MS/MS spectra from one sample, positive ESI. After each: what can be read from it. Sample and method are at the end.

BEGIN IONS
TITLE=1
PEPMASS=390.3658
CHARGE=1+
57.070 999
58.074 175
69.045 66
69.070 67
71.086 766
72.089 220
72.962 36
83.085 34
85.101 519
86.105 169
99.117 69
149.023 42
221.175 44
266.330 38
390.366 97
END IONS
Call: By mass alone: 99.117 C7H15+, 85.101 C6H13+, 71.086 C5H11+, 69.070 C5H9+, 69.045 C3H5N2+, 57.070 C4H9+. RT = 3.7 min

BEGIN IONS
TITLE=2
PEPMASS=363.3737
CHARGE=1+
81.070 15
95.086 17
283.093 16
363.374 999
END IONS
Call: Ion formula probably C24H47N2+. RT = 3.7 min.
Peak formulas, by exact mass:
  m/z 363.374 precursor
  m/z 95.086 C7H11+
  m/z 81.070 C6H9+
Chance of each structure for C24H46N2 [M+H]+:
  CC1CCC(CC2CCC(CC3CCC(NC(C)C)CC3)CC2N)CC1 (14%)
  none of these (86%)

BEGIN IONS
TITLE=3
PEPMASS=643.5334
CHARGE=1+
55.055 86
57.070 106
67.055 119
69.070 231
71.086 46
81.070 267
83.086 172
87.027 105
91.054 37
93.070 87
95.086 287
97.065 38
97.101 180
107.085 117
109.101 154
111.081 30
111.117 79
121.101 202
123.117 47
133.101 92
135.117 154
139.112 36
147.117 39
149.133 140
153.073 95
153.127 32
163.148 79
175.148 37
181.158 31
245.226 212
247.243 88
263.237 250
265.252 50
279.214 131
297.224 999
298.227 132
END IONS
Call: By mass alone: 163.148 C12H19+, 149.133 C11H17+, 135.117 C10H15+, 133.101 C10H13+, 121.101 C9H13+, 111.117 C8H15+, 109.101 C8H13+, 107.085 C8H11+, 97.101 C7H13+, 95.086 C7H11+, 93.070 C7H9+, 83.086 C6H11+, 81.070 C6H9+, 69.070 C5H9+, 67.055 C5H7+, 57.070 C4H9+, 55.055 C4H7+. Tentative formulas, best first: C38H75O5S+ 0.10. RT = 3.7 min

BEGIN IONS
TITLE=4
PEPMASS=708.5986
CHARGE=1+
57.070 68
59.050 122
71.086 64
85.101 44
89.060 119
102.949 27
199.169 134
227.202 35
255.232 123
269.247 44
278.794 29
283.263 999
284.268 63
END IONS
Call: Tentative formulas, best first: C39H82NO9+ 0.78. Assuming C39H82NO9+: main product ions: 283.263 C18H35O2+, 269.247 C17H33O2+, 255.232 C16H31O2+, 199.169 C12H23O2+, 85.101 C6H13+, 71.086 C5H11+, 59.050 C3H7O+, 57.070 C4H9+. RT = 3.7 min

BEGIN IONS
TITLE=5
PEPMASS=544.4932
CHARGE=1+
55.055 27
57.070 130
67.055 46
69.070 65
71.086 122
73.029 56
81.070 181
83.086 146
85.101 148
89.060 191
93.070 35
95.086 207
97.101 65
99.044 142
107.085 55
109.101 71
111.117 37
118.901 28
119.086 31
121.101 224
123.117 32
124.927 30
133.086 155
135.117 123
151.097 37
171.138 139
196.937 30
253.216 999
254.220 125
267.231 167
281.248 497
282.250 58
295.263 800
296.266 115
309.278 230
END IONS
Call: C32H66NO5+; most likely C32H62O5 as [M+NH4]+. No structure assigned. RT = 3.7 min.
Peak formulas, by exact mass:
  m/z 295.263 C19H35O2+
  m/z 281.248 C18H33O2+
  m/z 267.231 C17H31O2+
  m/z 253.216 C16H29O2+
  m/z 171.138 C10H19O2+
  m/z 135.117 C10H15+
  m/z 121.101 C9H13+
  m/z 109.101 C8H13+
  m/z 107.085 C8H11+
  m/z 99.044 C5H7O2+
  m/z 97.101 C7H13+
  m/z 95.086 C7H11+
  m/z 85.101 C6H13+
  m/z 83.086 C6H11+
  m/z 81.070 C6H9+
  m/z 73.029 C3H5O2+
  m/z 71.086 C5H11+
  m/z 69.070 C5H9+
  m/z 67.055 C5H7+
  m/z 57.070 C4H9+

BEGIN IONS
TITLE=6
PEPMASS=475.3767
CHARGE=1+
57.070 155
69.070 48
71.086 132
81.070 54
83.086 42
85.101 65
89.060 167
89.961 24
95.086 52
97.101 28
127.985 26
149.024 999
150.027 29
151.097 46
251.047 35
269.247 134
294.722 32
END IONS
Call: Ion formula probably C30H51O4+. RT = 3.8 min.
Peak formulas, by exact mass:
  m/z 269.247 C17H33O2+
  m/z 151.097 C6H15O4+
  m/z 149.024 C8H5O3+
  m/z 95.086 C7H11+
  m/z 85.101 C6H13+
  m/z 83.086 C6H11+
  m/z 81.070 C6H9+
  m/z 71.086 C5H11+
  m/z 69.070 C5H9+
  m/z 57.070 C4H9+
Chance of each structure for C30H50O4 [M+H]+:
  bis(9-methyldecyl) benzene-1,2-dicarboxylate, CC(C)CCCCCCCCOC(=O)c1ccccc1C(=O)OCCCCCCCCC(C)C (19%)
  Diundecyl phthalate, CCCCCCCCCCCOC(=O)c1ccccc1C(=O)OCCCCCCCCCCC (11%)
  2-docosoxycarbonylbenzoic acid, CCCCCCCCCCCCCCCCCCCCCCOC(=O)c1ccccc1C(=O)O (4%)
  none of these (66%)

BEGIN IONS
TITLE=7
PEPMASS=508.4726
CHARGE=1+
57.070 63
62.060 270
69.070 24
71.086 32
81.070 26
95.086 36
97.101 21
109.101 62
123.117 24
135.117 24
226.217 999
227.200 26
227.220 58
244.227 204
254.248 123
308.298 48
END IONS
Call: C32H62NO3+; most likely C32H61NO3 as [M+H]+. No structure assigned. RT = 3.8 min.
Peak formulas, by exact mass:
  m/z 254.248 C16H32NO+
  m/z 244.227 C14H30NO2+
  m/z 226.217 C14H28NO+
  m/z 109.101 C8H13+
  m/z 62.060 C2H8NO+
  m/z 57.070 C4H9+
Chance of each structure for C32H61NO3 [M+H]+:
  CCCCCCCCC=CCCCCCCCC(=O)OCCNC(=O)CCCCCCCCCCC (in silico) (11%)
  none of these (89%)

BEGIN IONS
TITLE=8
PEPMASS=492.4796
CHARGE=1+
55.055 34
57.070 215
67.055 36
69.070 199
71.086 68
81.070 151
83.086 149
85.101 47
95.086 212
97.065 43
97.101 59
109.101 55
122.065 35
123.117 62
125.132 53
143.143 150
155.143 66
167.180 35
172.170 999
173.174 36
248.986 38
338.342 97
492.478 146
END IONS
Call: By mass alone: 172.170 C10H22NO+, 155.143 C10H19O+, 143.143 C9H19O+, 125.132 C9H17+, 123.117 C9H15+, 109.101 C8H13+, 97.101 C7H13+, 95.086 C7H11+, 83.086 C6H11+, 81.070 C6H9+, 71.086 C5H11+, 69.070 C5H9+, 57.070 C4H9+. Tentative formulas, best first: C32H62NO2+ 0.50. RT = 3.8 min

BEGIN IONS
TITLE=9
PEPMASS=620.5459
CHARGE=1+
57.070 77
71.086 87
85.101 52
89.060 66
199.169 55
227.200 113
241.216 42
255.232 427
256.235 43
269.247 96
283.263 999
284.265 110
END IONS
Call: Tentative formulas, best first: C35H74NO7+ 0.56. If right, neutral C35H70O7, [M+NH4]+. Assuming C35H74NO7+: assigned ions: 283.263 C18H35O2+, 269.247 C17H33O2+, 255.232 C16H31O2+, 241.216 C15H29O2+, 227.200 C14H27O2+, 199.169 C12H23O2+, 85.101 C6H13+, 71.086 C5H11+, 57.070 C4H9+. RT = 3.8 min

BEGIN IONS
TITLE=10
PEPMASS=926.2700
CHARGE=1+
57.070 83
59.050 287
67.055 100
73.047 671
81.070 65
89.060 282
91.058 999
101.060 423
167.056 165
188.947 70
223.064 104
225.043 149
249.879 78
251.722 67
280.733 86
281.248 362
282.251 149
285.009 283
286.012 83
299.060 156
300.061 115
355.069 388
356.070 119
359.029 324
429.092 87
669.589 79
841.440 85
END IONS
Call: By mass alone: 101.060 C5H9O2+, 89.060 C4H9O2+, 81.070 C6H9+, 67.055 C5H7+, 59.050 C3H7O+, 57.070 C4H9+. RT = 3.8 min

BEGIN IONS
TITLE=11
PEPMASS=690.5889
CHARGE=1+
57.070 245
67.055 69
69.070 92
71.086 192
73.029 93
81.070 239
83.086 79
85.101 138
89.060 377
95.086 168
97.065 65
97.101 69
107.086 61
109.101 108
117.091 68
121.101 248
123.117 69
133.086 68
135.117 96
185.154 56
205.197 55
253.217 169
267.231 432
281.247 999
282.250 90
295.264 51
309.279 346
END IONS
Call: Tentative formulas, best first: C39H80NO8+ 0.83. Assuming C39H80NO8+: fragments: 309.279 C20H37O2+, 295.264 C19H35O2+, 281.247 C18H33O2+, 267.231 C17H31O2+, 253.217 C16H29O2+, 185.154 C11H21O2+, 135.117 C10H15+, 123.117 C9H15+, 121.101 C9H13+, 117.091 C6H13O2+, 109.101 C8H13+, 107.086 C8H11+, 97.101 C7H13+, 97.065 C6H9O+, 95.086 C7H11+, 85.101 C6H13+, 83.086 C6H11+, 81.070 C6H9+, 73.029 C3H5O2+, 71.086 C5H11+, 69.070 C5H9+, 67.055 C5H7+, 57.070 C4H9+. RT = 3.8 min

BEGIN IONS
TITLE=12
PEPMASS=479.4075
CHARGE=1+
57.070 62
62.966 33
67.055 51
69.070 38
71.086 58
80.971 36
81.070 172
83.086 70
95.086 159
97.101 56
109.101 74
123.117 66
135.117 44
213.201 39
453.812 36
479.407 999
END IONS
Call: Ion formula probably C28H56NaO4+. Another ion of the same compound would help confirm this. RT = 3.8 min.
Peak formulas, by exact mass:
  m/z 479.407 precursor
  m/z 135.117 C10H15+
  m/z 123.117 C9H15+
  m/z 109.101 C8H13+
  m/z 97.101 C7H13+
  m/z 95.086 C7H11+
  m/z 83.086 C6H11+
  m/z 81.070 C6H9+
  m/z 71.086 C5H11+
  m/z 69.070 C5H9+
  m/z 67.055 C5H7+
  m/z 57.070 C4H9+

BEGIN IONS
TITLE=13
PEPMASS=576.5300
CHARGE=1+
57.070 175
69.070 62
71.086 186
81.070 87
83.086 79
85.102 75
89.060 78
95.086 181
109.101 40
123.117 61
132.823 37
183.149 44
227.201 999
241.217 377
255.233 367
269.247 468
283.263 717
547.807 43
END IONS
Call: By mass alone: 123.117 C9H15+, 95.086 C7H11+, 89.060 C4H9O2+, 85.102 C6H13+, 83.086 C6H11+, 81.070 C6H9+, 71.086 C5H11+, 69.070 C5H9+, 57.070 C4H9+. RT = 3.8 min

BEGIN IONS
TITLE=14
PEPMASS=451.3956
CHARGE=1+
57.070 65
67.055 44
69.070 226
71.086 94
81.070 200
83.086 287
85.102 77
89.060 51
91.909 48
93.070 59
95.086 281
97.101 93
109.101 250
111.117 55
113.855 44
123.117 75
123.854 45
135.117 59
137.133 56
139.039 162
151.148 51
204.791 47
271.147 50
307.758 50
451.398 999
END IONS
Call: By mass alone: 151.148 C11H19+, 139.039 C7H7O3+, 137.133 C10H17+, 135.117 C10H15+, 123.117 C9H15+, 111.117 C8H15+, 109.101 C8H13+, 97.101 C7H13+, 95.086 C7H11+, 93.070 C7H9+, 89.060 C4H9O2+, 85.102 C6H13+, 83.086 C6H11+, 81.070 C6H9+, 71.086 C5H11+, 69.070 C5H9+, 67.055 C5H7+, 57.070 C4H9+. Tentative formulas, best first: C32H51O+ 0.14. RT = 3.8 min

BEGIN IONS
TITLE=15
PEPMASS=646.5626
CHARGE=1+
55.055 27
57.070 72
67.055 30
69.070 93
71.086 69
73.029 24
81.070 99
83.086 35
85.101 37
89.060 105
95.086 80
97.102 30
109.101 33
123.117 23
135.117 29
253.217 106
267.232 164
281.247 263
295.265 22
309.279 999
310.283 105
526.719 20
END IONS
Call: Tentative formulas, best first: C37H76NO7+ 0.84. If right, neutral C37H72O7, [M+NH4]+. Assuming C37H76NO7+: fragment formulas: 309.279 C20H37O2+, 281.247 C18H33O2+, 267.232 C17H31O2+, 253.217 C16H29O2+, 95.086 C7H11+, 81.070 C6H9+, 71.086 C5H11+, 69.070 C5H9+, 57.070 C4H9+. RT = 3.8 min

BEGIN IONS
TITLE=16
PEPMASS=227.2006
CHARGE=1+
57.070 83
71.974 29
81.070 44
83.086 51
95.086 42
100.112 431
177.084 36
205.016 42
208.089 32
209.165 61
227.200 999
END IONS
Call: C14H27O2+; most likely C14H26O2 as [M+H]+. No structure assigned. RT = 3.8 min

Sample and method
Acquired on: Q Exactive
Study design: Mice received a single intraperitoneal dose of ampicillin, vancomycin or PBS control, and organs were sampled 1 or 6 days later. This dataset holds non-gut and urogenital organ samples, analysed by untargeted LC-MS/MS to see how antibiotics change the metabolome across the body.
Sample: run type: blank
Study: ABX 3D Mouse Plates 22-28
